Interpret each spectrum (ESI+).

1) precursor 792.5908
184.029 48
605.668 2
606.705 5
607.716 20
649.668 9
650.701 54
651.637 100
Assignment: Ion formula probably C46H83NO7P+. A better scan would help confirm this. Elutes at 53.4 min.

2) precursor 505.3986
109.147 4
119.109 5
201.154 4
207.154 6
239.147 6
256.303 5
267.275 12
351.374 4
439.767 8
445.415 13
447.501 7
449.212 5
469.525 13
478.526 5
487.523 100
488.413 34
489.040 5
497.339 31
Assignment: Ion formula probably C30H53N2O4+. A better scan would help confirm this. Much of the strong signal is not assigned to this ion. Elutes at 53.8 min.

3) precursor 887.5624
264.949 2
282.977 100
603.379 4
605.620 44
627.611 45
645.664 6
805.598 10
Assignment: Probably PI 36:1, C45H85O13P, as [M+Na]+. A better scan would help confirm this. Elutes at 53.0 min.

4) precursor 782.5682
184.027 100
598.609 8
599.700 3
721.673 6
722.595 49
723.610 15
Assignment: Ion formula probably C44H81NO8P+. Elutes at 53.3 min.

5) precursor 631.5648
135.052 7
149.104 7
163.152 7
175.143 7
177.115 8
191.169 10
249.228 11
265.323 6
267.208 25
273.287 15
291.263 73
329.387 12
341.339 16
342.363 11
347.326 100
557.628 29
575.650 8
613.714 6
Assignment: Ion formula probably C41H75O4+. Much of the strong signal is not assigned to this ion. Elutes at 53.3 min.

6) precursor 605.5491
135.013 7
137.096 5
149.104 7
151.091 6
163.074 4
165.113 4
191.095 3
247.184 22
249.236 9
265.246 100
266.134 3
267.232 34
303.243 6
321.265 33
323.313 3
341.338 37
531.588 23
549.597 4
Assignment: Peaks explained: 267.232 C17H31O2+, 163.074 C10H11O2+, 137.096 C9H13O+. Ion formula probably C39H73O4+. Elutes at 53.5 min.

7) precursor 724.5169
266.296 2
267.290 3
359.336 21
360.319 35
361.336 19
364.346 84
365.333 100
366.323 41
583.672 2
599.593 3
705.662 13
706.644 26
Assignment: Ion formula probably C41H73NO7P+. What was isolated is the M+2 isotope of that ion. Elutes at 53.2 min.

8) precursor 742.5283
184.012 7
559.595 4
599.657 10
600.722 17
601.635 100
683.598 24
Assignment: The ion is C41H75NO8P+. What was isolated is the M+2 isotope of that ion. Elutes at 53.5 min.

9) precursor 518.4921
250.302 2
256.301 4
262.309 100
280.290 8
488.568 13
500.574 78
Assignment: The ion is C34H64NO2+. A better scan would help confirm this. Much of the strong signal is not assigned to this ion. Elutes at 53.1 min.

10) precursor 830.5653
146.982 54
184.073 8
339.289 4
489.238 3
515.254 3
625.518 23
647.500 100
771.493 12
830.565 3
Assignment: Ion C46H82NNaO8P+, likely [M+Na]+ of C46H82NO8P; structure open. Likely class: Glycerophospholipids. Elutes at 53.3 min.

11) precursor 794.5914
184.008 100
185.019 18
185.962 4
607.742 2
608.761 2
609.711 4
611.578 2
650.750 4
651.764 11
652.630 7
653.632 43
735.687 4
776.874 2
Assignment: Ion formula probably C42H85NO10P+. A better scan would help confirm this. Elutes at 53.3 min.

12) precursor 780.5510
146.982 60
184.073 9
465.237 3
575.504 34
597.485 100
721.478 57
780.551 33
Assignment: Fragment formulas: 721.478 C39H71NaO8P+, 575.504 C37H67O4+, 146.982 C2H5NaO4P+. Ion C42H80NNaO8P+, likely [M+Na]+ of C42H80NO8P; structure open. Likely class: Glycerophospholipids. Elutes at 53.0 min.

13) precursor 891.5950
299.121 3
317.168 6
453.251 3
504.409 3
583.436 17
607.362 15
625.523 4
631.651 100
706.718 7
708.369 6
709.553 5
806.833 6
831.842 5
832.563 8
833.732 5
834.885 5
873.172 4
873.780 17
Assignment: Ion formula probably C47H88O13P+. A better scan would help confirm this. Much of the strong signal is not assigned to this ion. Elutes at 53.5 min.

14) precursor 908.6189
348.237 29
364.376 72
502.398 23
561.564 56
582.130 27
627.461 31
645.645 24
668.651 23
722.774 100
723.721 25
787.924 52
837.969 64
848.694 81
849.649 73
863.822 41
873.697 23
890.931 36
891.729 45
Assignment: Ion formula probably C47H91NO13P+. A better scan would help confirm this. Much of the strong signal is not assigned to this ion. Elutes at 53.4 min.

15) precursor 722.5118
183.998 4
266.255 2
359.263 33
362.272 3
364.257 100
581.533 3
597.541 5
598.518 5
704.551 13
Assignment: Ion formula probably C41H73NO7P+. Elutes at 53.1 min.

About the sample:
Organism: Homo sapiens
MS platform: LTQ Orbitrap Velos
Preparation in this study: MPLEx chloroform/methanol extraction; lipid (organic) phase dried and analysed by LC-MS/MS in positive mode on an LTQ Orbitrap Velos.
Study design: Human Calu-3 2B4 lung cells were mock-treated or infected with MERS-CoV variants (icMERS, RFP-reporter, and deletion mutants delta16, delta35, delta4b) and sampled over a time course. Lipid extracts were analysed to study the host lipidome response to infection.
This injection: method: lipidomics, positive mode; time: 3 hours; material: Calu-3 2B4 cells; treatment: icMERS-CoV infection
Title: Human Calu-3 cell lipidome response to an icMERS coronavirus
